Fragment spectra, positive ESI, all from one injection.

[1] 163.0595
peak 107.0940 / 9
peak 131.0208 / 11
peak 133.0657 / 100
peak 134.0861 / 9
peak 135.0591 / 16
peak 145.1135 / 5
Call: Best ion formula, uncertain: C6H11O5+. This scan alone may not settle the call. Some main peaks are unassigned, so the spectrum may be mixed. RT 10.6 min.

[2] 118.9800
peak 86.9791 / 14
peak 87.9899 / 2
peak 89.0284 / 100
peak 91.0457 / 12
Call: Likely inorganic or metal-containing ion. This scan alone may not settle the call. RT 10.6 min.

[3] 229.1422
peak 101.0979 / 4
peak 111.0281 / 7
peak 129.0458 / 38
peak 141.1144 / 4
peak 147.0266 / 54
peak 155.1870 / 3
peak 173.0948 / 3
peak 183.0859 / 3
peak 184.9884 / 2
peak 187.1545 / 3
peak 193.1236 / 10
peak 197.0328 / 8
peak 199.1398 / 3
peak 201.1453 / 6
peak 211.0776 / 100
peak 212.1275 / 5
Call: Best ion formula, uncertain: C12H21O4+. This scan alone may not settle the call. Some main peaks are unassigned, so the spectrum may be mixed. RT 10.6 min.

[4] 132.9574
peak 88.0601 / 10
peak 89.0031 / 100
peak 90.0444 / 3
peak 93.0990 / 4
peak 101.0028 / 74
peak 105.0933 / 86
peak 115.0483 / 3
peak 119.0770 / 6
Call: Likely inorganic or metal-containing ion. This scan alone may not settle the call. RT 10.6 min.

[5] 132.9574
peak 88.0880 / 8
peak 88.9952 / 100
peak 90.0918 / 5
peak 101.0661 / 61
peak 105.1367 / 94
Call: Likely inorganic or metal-containing ion. This scan alone may not settle the call. RT 10.6 min.

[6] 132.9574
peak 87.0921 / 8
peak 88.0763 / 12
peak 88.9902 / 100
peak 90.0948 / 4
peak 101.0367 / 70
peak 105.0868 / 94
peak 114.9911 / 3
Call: Likely inorganic or metal-containing ion. This scan alone may not settle the call. RT 10.6 min.

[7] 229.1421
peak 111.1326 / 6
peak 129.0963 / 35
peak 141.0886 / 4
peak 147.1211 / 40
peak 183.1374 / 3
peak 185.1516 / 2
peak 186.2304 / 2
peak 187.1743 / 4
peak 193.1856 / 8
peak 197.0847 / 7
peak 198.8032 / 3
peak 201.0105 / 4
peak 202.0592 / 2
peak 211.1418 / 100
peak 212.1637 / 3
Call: Best ion formula, uncertain: C12H21O4+. This scan alone may not settle the call. Some main peaks are unassigned, so the spectrum may be mixed. RT 10.6 min.

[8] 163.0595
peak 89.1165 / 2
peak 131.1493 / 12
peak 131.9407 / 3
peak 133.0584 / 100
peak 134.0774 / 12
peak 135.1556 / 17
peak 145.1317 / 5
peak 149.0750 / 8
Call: Best ion formula, uncertain: C6H11O5+. This scan alone may not settle the call. Some main peaks are unassigned, so the spectrum may be mixed. RT 10.6 min.

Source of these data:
Organism: Homo sapiens
Instrument: LTQ Orbitrap Velos (Thermo Scientific)
Preparation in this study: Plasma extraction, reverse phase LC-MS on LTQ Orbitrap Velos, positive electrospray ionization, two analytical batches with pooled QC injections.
Sample metadata: material: maternal plasma
Project: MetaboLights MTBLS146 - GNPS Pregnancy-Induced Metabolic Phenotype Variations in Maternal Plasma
Keywords: Homo sapiens
